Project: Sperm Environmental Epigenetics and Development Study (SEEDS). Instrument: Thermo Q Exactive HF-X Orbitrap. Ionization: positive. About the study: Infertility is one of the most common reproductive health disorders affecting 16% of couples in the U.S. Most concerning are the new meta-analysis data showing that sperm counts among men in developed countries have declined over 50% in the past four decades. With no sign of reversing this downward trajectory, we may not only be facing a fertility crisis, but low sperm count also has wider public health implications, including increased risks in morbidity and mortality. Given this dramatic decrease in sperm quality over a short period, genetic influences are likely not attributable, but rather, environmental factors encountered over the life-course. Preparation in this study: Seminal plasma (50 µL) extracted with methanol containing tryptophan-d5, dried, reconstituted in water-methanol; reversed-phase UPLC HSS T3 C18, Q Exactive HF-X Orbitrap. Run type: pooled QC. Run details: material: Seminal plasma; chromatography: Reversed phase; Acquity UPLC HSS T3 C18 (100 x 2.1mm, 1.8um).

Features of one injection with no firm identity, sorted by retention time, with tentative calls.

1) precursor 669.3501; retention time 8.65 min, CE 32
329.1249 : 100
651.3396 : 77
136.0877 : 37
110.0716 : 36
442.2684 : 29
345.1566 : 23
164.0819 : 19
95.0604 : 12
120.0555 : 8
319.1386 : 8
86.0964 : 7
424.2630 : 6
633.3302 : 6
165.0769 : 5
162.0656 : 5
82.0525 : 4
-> Losses from the precursor: H2O to 651.3396. Small ions: 120.0555 C6H6N3+, 110.0716 C5H8N3+, 95.0604 C5H7N2+, 86.0964 C5H12N+.

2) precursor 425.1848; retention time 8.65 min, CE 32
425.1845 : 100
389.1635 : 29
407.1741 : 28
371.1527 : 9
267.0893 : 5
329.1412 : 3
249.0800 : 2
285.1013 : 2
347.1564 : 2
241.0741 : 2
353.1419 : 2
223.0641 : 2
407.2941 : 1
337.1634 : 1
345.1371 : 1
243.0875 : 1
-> Losses from the precursor: H2O to 407.1741, 2 H2O to 389.1635, 3 H2O to 371.1527.

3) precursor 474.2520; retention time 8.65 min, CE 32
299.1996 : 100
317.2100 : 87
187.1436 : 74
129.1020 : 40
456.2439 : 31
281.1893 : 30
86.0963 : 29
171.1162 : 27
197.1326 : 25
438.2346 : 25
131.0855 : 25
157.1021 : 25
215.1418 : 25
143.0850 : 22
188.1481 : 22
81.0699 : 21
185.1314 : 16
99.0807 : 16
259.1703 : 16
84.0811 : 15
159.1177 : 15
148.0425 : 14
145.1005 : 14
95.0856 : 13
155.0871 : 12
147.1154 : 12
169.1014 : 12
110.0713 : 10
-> Ion formula C23H40NO7S+; adduct and structure open. A better scan would help confirm this.

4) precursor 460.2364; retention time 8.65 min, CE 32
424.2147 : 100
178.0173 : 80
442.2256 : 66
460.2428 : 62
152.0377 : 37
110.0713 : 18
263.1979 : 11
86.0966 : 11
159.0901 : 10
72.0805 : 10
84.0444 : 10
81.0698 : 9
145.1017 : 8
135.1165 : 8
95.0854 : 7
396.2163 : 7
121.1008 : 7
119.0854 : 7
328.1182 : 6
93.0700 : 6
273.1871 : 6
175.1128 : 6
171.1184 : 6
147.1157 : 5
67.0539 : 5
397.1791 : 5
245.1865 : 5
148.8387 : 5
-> Losses from the precursor: H2O to 442.2256, 2 H2O to 424.2147. Small ions: 145.1017 C11H13+, 135.1165 C10H15+, 121.1008 C9H13+, 119.0854 C9H11+, 110.0713 C5H8N3+, 95.0854 C7H11+, 93.0700 C7H9+, 86.0966 C5H12N+, 84.0444 C4H6NO+, 81.0698 C6H9+, 72.0805 C4H10N+, 67.0539 C5H7+.

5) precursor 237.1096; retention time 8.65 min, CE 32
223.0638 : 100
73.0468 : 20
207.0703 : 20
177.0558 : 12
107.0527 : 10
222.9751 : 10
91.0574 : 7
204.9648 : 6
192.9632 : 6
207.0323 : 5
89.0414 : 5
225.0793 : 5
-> Reads as siloxane background ion. The spectrum may be mixed.

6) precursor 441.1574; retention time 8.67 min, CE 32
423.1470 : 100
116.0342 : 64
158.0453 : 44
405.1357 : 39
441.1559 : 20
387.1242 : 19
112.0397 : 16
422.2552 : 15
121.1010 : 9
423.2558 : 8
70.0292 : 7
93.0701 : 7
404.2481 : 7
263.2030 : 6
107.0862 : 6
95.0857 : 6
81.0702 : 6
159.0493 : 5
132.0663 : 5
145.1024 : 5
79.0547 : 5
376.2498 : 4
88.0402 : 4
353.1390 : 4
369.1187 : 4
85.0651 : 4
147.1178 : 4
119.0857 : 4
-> Tentative formulas, best first: C24H26ClN2O4+ (75% of fragment height); C28H22N2NaO2+ (78% of fragment height). The first would be C24H25ClN2O4 as [M+H]+. Under C24H26ClN2O4+: fragment formulas: 423.1470 C24H24ClN2O3+, 405.1357 C24H22ClN2O2+, 158.0453 C6H8NO4+, 147.1178 C11H15+, 132.0663 C5H10NO3+, 121.1010 C9H13+, 119.0857 C9H11+, 116.0342 C4H6NO3+, 112.0397 C5H6NO2+, 107.0862 C8H11+, 95.0857 C7H11+, 93.0701 C7H9+, 88.0402 C3H6NO2+, 85.0651 C5H9O+, 81.0702 C6H9+, 79.0547 C6H7+, 70.0292 C3H4NO+. Losses from the precursor: H2O to 423.1470, 2 H2O to 405.1357.

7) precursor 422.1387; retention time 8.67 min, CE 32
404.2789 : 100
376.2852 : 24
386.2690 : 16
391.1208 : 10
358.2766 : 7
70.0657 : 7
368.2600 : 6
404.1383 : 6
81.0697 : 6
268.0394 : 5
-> Small ions: 81.0697 C6H9+, 70.0657 C4H8N+. The spectrum may be mixed.

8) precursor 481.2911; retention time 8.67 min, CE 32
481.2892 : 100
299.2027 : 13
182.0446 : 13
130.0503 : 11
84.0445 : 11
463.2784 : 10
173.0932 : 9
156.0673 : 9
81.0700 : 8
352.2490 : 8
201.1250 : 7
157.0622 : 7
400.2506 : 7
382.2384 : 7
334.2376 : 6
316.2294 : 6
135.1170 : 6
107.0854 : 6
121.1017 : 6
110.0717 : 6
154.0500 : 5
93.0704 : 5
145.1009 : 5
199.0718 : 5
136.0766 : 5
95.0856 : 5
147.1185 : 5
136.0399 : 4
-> Best ion formula, uncertain: C25H41N2O7+.
Annotated peaks: 481.2892 = precursor | 382.2384 = C24H32NO3+ loss of CH9NO4 | 352.2490 = C20H34NO4+ | 334.2376 = C20H32NO3+ | 199.0718 = C8H11N2O4+ | 182.0446 = C8H8NO4+ | 173.0932 = C7H13N2O3+ | 156.0673 = C10H8N2+• | 154.0500 = C7H8NO3+ | 145.1009 = C11H13+ | 136.0766 = C8H10NO+ | 136.0399 = C7H6NO2+ | 135.1170 = C10H15+ | 130.0503 = C5H8NO3+ | 121.1017 = C9H13+ | 107.0854 = C8H11+ | 95.0856 = C7H11+ | 93.0704 = C7H9+ | 84.0445 = C4H6NO+ | 81.0700 = C6H9+
